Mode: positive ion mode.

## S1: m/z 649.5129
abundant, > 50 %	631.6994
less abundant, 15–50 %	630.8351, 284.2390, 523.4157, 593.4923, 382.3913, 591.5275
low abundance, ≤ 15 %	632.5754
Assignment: Ion formula C41H70NaO4+; adduct and structure open. This ion alone may not settle the call. RT 3677 s.

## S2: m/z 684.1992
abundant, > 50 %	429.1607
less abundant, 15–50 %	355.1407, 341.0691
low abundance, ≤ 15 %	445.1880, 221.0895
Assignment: Likely siloxane background ion. A better scan would help confirm this. RT 3679 s.

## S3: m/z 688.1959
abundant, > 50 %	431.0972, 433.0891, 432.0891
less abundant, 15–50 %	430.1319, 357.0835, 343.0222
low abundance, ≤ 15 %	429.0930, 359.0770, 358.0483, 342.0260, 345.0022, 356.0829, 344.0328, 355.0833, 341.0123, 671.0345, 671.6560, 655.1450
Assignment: Candidate ion formulas, none certain: C34H35NNaO13+ 0.13. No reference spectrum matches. RT 3682 s.

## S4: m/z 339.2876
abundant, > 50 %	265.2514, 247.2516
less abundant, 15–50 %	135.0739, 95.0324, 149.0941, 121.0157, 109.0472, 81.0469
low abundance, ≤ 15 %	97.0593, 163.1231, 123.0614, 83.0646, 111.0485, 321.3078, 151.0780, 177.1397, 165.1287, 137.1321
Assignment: Tentative composition C21H39O3+. Some main peaks are unassigned, so the spectrum may be mixed. RT 3683 s.

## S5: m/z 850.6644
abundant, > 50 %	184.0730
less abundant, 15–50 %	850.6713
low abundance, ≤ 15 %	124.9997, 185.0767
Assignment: C50H93NO7P+; most likely C50H92NO7P as [M+H]+. No structure assigned. RT 3689 s.
Annotated peaks: 850.6713: precursor | 184.0730: C5H15NO4P+

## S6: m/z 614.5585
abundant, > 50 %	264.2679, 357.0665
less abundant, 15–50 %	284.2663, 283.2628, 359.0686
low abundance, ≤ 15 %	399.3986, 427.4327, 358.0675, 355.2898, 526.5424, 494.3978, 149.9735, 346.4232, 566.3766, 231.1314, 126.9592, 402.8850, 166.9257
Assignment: Likely inorganic or metal-containing ion. A better scan would help confirm this. RT 3690 s.

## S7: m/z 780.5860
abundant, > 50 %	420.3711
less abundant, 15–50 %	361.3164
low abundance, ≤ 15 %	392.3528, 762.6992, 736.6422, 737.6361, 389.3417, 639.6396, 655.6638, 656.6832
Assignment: Ion formula C45H83NO7P+; adduct and structure open. Class: Glycerophospholipids. A better scan would help confirm this. RT 3696 s.
Annotated peaks: 392.3528: C25H46NO2+ | 389.3417: C26H45O2+

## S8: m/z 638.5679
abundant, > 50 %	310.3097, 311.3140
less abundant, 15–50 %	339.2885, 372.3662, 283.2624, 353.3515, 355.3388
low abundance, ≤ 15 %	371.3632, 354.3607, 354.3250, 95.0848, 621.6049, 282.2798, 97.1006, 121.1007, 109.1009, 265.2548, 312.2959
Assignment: Tentative composition C39H76NO5+. RT 3696 s.

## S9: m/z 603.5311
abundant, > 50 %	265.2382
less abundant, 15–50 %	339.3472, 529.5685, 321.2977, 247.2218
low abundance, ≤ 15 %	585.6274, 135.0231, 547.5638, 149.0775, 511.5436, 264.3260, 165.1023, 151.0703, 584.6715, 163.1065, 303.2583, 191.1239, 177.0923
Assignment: Ion formula C39H71O4+; adduct and structure open. A better scan would help confirm this. Some main peaks are unassigned, so the spectrum may be mixed. RT 3697 s.

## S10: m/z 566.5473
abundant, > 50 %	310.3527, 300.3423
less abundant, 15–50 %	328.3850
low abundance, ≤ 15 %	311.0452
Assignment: Ion formula C36H72NO3+; adduct and structure open. A better scan would help confirm this. Some main peaks are unassigned, so the spectrum may be mixed. RT 3704 s.

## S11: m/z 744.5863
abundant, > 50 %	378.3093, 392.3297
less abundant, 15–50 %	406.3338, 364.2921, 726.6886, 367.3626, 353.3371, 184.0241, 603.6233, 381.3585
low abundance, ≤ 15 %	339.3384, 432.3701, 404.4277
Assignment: Tentative composition C42H83NO7P+. A better scan would help confirm this. RT 3707 s.

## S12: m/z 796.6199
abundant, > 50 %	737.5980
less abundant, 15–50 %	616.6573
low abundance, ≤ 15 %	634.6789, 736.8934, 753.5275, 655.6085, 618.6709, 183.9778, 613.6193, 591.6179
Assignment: Tentative composition C44H88NNaO7P+. A better scan would help confirm this. Some main peaks are unassigned, so the spectrum may be mixed. RT 3717 s.

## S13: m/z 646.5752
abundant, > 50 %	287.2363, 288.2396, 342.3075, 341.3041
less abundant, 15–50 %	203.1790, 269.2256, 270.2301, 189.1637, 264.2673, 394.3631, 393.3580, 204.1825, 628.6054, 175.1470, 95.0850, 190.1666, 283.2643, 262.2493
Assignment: Tentative composition C41H76NO4+. RT 3724 s.
Annotated peaks: 341.3041: C21H41O3+ | 287.2363: C20H31O+ | 269.2256: C20H29+ | 264.2673: C18H34N+ | 203.1790: C15H23+ | 189.1637: C14H21+ | 175.1470: C13H19+ | 95.0850: C7H11+

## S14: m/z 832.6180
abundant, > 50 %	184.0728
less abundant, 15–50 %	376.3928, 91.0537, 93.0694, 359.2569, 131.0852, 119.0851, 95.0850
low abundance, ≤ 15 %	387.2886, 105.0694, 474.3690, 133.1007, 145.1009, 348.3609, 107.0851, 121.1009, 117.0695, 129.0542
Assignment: Tentative composition C49H87NO7P+. RT 3725 s.
Annotated peaks: 474.3690: C26H53NO4P+ | 387.2886: C25H39O3+ | 376.3928: C26H50N+ | 359.2569: C23H35O3+ | 348.3609: C24H46N+ | 184.0728: C5H15NO4P+ | 145.1009: C11H13+ | 133.1007: C10H13+ | 131.0852: C10H11+ | 129.0542: C6H9O3+ | 121.1009: C9H13+ | 119.0851: C9H11+ | 117.0695: C9H9+ | 107.0851: C8H11+ | 105.0694: C8H9+ | 95.0850: C7H11+ | 93.0694: C7H9+ | 91.0537: C7H7+

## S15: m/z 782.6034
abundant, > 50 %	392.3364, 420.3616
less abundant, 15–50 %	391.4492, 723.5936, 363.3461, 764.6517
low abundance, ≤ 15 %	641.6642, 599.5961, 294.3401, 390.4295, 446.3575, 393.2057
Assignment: Tentative composition C45H85NO7P+. A better scan would help confirm this. RT 3730 s.

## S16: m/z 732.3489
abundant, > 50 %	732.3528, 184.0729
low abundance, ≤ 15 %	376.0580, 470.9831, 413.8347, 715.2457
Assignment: Candidate ion formulas, none certain: C45H50NO8+ 0.36. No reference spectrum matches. RT 3733 s.

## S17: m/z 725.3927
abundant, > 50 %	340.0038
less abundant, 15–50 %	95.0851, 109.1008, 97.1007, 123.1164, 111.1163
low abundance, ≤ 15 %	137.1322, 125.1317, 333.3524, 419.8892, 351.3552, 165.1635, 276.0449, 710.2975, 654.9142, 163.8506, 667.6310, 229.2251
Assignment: Small ions: 137.1322 C10H17+, 125.1317 C9H17+, 123.1164 C9H15+, 111.1163 C8H15+, 109.1008 C8H13+, 97.1007 C7H13+, 95.0851 C7H11+. No formula scored well. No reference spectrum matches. RT 3739 s.

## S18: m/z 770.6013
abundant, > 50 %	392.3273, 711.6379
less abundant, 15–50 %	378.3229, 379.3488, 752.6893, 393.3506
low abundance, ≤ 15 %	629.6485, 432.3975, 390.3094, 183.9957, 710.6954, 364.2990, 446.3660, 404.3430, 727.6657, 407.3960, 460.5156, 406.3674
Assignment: Tentatively the lipid PC O-36:3 (C44H85NO7P, [M]+). RT 3742 s.
Annotated peaks: 392.3273: C21H47NO3P+ | 364.2990: C26H38N+

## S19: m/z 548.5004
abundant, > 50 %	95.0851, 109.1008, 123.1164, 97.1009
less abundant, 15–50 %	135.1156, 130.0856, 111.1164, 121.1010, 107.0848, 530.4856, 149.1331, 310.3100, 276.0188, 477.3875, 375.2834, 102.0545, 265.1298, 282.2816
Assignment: Ion formula C35H66NO3+; adduct and structure open. Class: Fatty Acyls. A better scan would help confirm this. RT 3742 s.
Annotated peaks: 310.3100: C20H40NO+ | 149.1331: C11H17+ | 123.1164: C9H15+ | 121.1010: C9H13+ | 111.1164: C8H15+ | 109.1008: C8H13+ | 107.0848: C8H11+ | 97.1009: C7H13+ | 95.0851: C7H11+

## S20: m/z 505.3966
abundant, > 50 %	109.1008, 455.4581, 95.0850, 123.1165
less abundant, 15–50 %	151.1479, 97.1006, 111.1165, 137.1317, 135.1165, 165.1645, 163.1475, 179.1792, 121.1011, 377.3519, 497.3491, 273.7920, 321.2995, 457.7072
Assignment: Tentative composition C30H53N2O4+. A better scan would help confirm this. RT 3748 s.
Annotated peaks: 377.3519: C24H45N2O+ | 179.1792: C13H23+ | 163.1475: C12H19+ | 151.1479: C11H19+ | 137.1317: C10H17+ | 135.1165: C10H15+ | 123.1165: C9H15+ | 121.1011: C9H13+ | 111.1165: C8H15+ | 109.1008: C8H13+ | 97.1006: C7H13+ | 95.0850: C7H11+

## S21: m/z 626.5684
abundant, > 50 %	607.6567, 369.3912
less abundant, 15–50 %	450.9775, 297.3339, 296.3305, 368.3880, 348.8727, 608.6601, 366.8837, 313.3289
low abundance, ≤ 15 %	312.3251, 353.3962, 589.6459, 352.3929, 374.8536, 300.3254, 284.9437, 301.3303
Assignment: Tentative composition C38H76NO5+. A better scan would help confirm this. RT 3755 s.

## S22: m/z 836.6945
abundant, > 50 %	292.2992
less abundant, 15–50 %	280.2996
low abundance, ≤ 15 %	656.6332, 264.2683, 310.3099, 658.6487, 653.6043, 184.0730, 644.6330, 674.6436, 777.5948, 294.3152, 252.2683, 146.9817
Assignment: Tentatively the lipid HexCer 44:3;O2 (C50H93NO8, [M+H]+). RT 3759 s.
Annotated peaks: 658.6487: C44H84NO2+ | 656.6332: C44H82NO2+ | 653.6043: C41H81O5+ | 310.3099: C20H40NO+ | 292.2992: C20H38N+ | 280.2996: C19H38N+ | 264.2683: C18H34N+

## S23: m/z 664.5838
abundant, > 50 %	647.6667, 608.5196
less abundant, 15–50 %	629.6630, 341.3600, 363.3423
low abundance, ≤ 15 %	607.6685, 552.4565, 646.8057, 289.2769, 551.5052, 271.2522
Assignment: Likely inorganic or metal-containing ion. RT 3763 s.

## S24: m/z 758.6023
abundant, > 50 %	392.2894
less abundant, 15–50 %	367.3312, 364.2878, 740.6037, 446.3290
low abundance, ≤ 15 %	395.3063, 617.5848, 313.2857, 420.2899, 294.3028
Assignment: Tentative composition C43H85NO7P+. RT 3767 s.
Annotated peaks: 392.2894: C24H40O4+•

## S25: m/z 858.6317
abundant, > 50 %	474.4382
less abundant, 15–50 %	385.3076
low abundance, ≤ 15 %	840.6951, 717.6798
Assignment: Ion formula C51H89NO7P+; adduct and structure open. A better scan would help confirm this. RT 3774 s.

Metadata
Species: Homo sapiens
MS platform: LTQ Orbitrap Velos
Time: 0 hours
Method: lipidomics, positive mode
Treatment: icMERS-CoV infection
Material: Calu-3 2B4 cells
Dataset: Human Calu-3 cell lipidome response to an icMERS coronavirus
